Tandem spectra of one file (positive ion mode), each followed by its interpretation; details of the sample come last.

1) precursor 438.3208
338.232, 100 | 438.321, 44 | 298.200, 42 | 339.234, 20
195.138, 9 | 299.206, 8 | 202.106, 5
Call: Candidate ion formulas, none certain: C25H44NO5+, score 0.85. If C25H44NO5+: fragments: 338.232 C19H32NO4+, 298.200 C16H28NO4+, 202.106 C9H16NO4+, 195.138 C12H19O2+. tR 4.6 min.

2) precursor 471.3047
102.092, 100 = C5H12NO+ | 471.306, 65 = C24H43N2O7+ (precursor) | 123.117, 39 = C9H15+ | 128.106, 15 = C7H14NO+
103.095, 9 | 424.307, 9 | 184.168, 7 = C11H22NO+ | 84.082, 6 = C5H10N+
81.071, 5 = C6H9+ | 302.189, 4
Call: C24H43N2O7+; most likely C24H42N2O7 as [M+H]+. No structure assigned. (p = 0.79). tR 4.6 min.

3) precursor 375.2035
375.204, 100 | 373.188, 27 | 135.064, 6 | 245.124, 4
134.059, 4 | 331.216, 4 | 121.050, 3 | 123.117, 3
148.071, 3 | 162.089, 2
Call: Best ion formula, uncertain: C24H27N2O2+. A better scan would help confirm this. tR 4.7 min.

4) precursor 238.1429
178.123, 100 = C11H16NO+ | 136.112, 36 = C9H14N+ | 148.076, 29 = C9H10NO+ | 238.144, 22 = C13H20NO3+ (precursor)
179.123, 18 | 109.064, 14 = C7H9O+ | 108.082, 7 | 109.100, 5 = C8H13+
Call: C13H20NO3+; most likely C13H19NO3 as [M+H]+. No structure assigned. (p = 0.85). tR 4.9 min.

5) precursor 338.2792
338.279, 100 = C19H36N3O2+ (precursor) | 226.154, 58 = C11H20N3O2+ | 166.132, 10 | 142.086, 8 = C7H12NO2+
227.155, 7 | 116.071, 6 = C5H10NO2+ | 154.133, 6 = C8H16N3+ | 157.099, 2
Call: Best ion formula, uncertain: C19H36N3O2+. (p = 0.58). tR 4.9 min.

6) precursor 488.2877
488.290, 100 = C28H39N3NaO3+ (precursor) | 403.233, 6 = C24H32N2NaO2+ | 486.270, 5 | 428.855, 3
134.057, 2
Call: Best ion formula, uncertain: C28H39N3NaO3+. A better scan would help confirm this. (p = 0.73). tR 5.0 min.

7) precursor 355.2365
185.131, 100 = C14H17+ | 159.117, 81 = C12H15+ | 124.076, 78 = C7H10NO+ | 98.060, 26 = C5H8NO+
157.100, 21 | 129.069, 18 = C10H9+ | 270.184, 15 = C18H24NO+ | 186.134, 14
131.085, 11 = C10H11+ | 355.237, 11 = C22H31N2O2+ (precursor)
Call: Best ion formula, uncertain: C22H31N2O2+. (p = 0.77). tR 5.1 min.

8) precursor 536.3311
184.073, 100 | 518.325, 20 = C26H49NO7P+ | 104.107, 13 = C5H14NO+ | 519.327, 9
125.000, 7 = C2H6O4P+ | 258.108, 6 = C8H21NO6P+ | 479.221, 5 | 129.104, 5
Call: A weak lead: LPC 18:2;O, C26H50NO8P, [M+H]+. (p = 0.91). tR 5.2 min.

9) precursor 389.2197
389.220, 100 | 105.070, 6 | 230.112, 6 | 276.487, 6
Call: Best ion formula, uncertain: C23H30N2NaO2+. A better scan would help confirm this. tR 5.3 min.

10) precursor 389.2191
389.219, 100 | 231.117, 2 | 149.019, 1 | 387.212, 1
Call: Best ion formula, uncertain: C21H25N8+. A better scan would help confirm this. tR 5.4 min.

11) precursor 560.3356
184.072, 100 | 542.323, 27 = C28H49NO7P+ | 104.108, 25 = C5H14NO+ | 543.327, 7
185.076, 6 | 503.216, 6 | 524.313, 5 = C28H47NO6P+ | 125.000, 5 = C2H6O4P+
86.098, 4
Call: C28H51NO8P+; most likely C28H50NO8P as [M+H]+. No structure assigned. Likely class: Glycerophospholipids. (p = 0.99). tR 5.4 min.

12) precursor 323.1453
209.150, 100 = C11H22NaO2+ | 323.147, 67 = C15H24NaO6+ (precursor) | 210.151, 13 | 251.126, 12
321.276, 7 | 139.073, 5 = C6H12NaO2+
Call: Best ion formula, uncertain: C15H24NaO6+. A better scan would help confirm this. (p = 0.82). tR 5.4 min.

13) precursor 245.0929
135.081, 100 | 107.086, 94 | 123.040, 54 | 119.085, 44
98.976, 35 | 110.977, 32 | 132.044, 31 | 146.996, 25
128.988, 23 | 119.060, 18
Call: Fragments with one fitting formula: 119.085 C9H11+, 107.086 C8H11+. tR 5.7 min.

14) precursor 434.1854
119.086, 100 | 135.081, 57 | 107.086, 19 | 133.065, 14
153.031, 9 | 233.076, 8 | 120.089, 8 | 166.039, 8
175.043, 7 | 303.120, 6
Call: Fragments with one fitting formula: 119.086 C9H11+, 107.086 C8H11+. tR 5.7 min.

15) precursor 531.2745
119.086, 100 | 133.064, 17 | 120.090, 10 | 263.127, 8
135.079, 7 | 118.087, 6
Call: Fragments with one fitting formula: 119.086 C9H11+, 118.087 C5H12NO2+. tR 5.7 min.

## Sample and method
Organism or sample type: Mus musculus
Mass spectrometer: impact
Preparation in this study: Tissue extracts analysed by C18 reversed-phase UHPLC on a Bruker maXis Impact, positive polarity LC-MS/MS.
Run details: method: C18 RP-UHPLC positive maXis Impact; treatment: GBS colonization; material: uterus
Repository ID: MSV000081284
